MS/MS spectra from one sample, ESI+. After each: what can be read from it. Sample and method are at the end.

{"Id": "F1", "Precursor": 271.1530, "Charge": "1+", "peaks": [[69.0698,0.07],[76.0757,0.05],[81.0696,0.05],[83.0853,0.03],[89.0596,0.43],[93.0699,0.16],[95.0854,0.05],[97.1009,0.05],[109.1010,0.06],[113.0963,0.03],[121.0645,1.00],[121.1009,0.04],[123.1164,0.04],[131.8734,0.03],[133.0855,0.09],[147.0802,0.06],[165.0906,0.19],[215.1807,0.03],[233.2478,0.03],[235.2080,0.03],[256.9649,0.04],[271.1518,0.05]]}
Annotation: Likely 2-[2-[2-(2-phenoxyethoxy)ethoxy]ethoxy]ethanol, OCCOCCOCCOCCOc1ccccc1 (C14H22O5, [M+H]+). tR 5.3 min.
Candidates for C14H22O5 [M+H]+, with the chance of each: 2-[2-[2-(2-phenoxyethoxy)ethoxy]ethoxy]ethanol, OCCOCCOCCOCCOc1ccccc1, p=74%; none of these, p=26%
Annotated peaks: 69.0698 C5H9+; 81.0696 C6H9+; 89.0596 C4H9O2+ (piece *CCOCCO); 93.0699 C7H9+; 95.0854 C7H11+; 97.1009 C7H13+; 109.1010 C8H13+; 121.0645 C8H9O+ (piece *CCOc1ccccc1); 123.1164 C9H15+; 133.0855 C6H13O3+ (piece *CCOCCOCCO); 147.0802 C10H11O+; 165.0906 C10H13O2+ (piece *CCOCCOc1ccccc1); 271.1518 C14H23O5+ precursor

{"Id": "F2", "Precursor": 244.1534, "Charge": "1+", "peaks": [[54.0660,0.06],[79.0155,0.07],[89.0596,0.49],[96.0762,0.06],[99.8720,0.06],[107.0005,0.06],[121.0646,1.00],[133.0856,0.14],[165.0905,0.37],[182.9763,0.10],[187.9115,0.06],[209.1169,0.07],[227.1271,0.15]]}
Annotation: [M+NH4]+ of C12H18O4; a weak lead is 2-[2-(2-phenoxyethoxy)ethoxy]ethanol, OCCOCCOCCOc1ccccc1 or something close to it. Likely class: Phenol ethers. tR 5.5 min.
Candidates for C12H18O4 [M+NH4]+, with the chance of each: 2-[2-(2-phenoxyethoxy)ethoxy]ethanol, OCCOCCOCCOc1ccccc1, p=43%; none of these, p=57%
Annotated peaks: 89.0596 C4H9O2+; 121.0646 C8H9O+; 133.0856 C6H13O3+; 165.0905 C10H13O2+; 209.1169 C12H17O3+; 227.1271 C12H19O4+

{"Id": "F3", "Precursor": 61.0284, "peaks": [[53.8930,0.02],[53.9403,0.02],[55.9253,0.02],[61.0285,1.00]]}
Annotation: Tentative composition C2H5O2+. tR 6.4 min.

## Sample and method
Acquired on: Q Exactive HF
This injection: method: LC-HRMS Q Exactive HF, positive mode; extract: solid-phase extraction (HLB disk), acetonitrile/water 10:90; material: river surface water; setting: river, Luxembourg monitoring
Project: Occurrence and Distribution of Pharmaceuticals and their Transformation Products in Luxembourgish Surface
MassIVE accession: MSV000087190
